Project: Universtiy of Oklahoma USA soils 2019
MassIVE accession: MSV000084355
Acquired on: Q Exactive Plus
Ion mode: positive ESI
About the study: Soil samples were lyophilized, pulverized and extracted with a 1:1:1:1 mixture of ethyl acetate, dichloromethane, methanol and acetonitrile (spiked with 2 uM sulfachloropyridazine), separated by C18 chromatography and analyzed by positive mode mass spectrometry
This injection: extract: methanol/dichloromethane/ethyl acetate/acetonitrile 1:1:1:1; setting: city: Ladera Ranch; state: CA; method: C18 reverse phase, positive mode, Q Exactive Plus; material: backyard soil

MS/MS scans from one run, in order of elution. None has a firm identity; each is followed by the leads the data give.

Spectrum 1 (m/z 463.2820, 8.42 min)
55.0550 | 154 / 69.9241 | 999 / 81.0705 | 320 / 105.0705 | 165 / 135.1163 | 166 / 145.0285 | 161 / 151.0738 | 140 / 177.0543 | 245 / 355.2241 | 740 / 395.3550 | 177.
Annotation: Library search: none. No formula scored well. Low-mass fragments fit 105.0705 C8H9+, 81.0705 C6H9+.

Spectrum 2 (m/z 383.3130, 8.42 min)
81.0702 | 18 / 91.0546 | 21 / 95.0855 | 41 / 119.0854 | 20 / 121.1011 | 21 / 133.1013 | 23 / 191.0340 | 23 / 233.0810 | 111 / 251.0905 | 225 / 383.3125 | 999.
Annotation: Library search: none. No formula scored well. Low-mass fragments fit 133.1013 C10H13+, 121.1011 C9H13+, 119.0854 C9H11+, 95.0855 C7H11+, 91.0546 C7H7+, 81.0702 C6H9+.

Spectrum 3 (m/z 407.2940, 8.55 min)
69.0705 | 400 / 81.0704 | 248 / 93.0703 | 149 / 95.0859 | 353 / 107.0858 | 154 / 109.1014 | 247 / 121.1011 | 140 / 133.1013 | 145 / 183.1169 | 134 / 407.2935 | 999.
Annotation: Ion formula probably C28H39O2+. (p = 0.69).
Annotated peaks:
- 69.0705 = C5H9+
- 81.0704 = C6H9+
- 93.0703 = C7H9+
- 95.0859 = C7H11+
- 107.0858 = C8H11+
- 109.1014 = C8H13+
- 121.1011 = C9H13+
- 133.1013 = C10H13+
- 183.1169 = C14H15+
- 407.2935 = C28H39O2+ precursor

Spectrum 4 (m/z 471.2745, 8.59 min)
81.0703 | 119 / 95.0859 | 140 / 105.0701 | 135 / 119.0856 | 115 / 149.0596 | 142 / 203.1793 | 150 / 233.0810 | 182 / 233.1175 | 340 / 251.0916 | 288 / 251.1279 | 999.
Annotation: C28H39O6+; most likely C28H38O6 as [M+H]+. No structure assigned. (p = 0.77).
Annotated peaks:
- 81.0703 = C6H9+
- 95.0859 = C7H11+
- 105.0701 = C8H9+
- 119.0856 = C9H11+
- 149.0596 = C9H9O2+
- 203.1793 = C15H23+
- 233.0810 = C13H13O4+
- 233.1175 = C14H17O3+
- 251.0916 = C13H15O5+
- 251.1279 = C14H19O4+

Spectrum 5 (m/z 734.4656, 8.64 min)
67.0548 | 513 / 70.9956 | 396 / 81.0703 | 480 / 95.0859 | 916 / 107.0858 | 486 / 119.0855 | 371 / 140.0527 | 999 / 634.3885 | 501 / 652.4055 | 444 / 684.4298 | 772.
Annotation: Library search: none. No formula scored well. Low-mass fragments fit 119.0855 C9H11+, 107.0858 C8H11+, 95.0859 C7H11+, 81.0703 C6H9+, 67.0548 C5H7+.

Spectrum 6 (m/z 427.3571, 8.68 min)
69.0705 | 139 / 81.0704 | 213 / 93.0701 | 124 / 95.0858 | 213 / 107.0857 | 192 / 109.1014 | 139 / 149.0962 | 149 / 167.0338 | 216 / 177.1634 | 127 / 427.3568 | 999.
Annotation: Composition C29H47O2+; not identified further. (p = 1.00).
Annotated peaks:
- 69.0705 = C5H9+
- 81.0704 = C6H9+
- 93.0701 = C7H9+
- 95.0858 = C7H11+
- 107.0857 = C8H11+
- 109.1014 = C8H13+
- 149.0962 = C10H13O+
- 177.1634 = C13H21+
- 427.3568 = C29H47O2+ precursor

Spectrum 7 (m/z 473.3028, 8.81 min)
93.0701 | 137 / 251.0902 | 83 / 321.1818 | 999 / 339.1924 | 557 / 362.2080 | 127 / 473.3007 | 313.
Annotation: Ion formula probably C30H42NaO3+. Another ion of the same compound would help confirm this. (p = 0.56).
Annotated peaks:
- 93.0701 = C7H9+
- 321.1818 = C20H26NaO2+
- 339.1924 = C20H28NaO3+
- 473.3007 = C30H42NaO3+ precursor

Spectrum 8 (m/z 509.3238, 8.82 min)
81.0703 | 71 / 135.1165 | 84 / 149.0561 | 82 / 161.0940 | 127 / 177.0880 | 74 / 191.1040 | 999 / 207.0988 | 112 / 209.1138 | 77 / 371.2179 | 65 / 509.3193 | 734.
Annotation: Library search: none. No formula scored well. Low-mass fragments fit 135.1165 C10H15+, 81.0703 C6H9+.
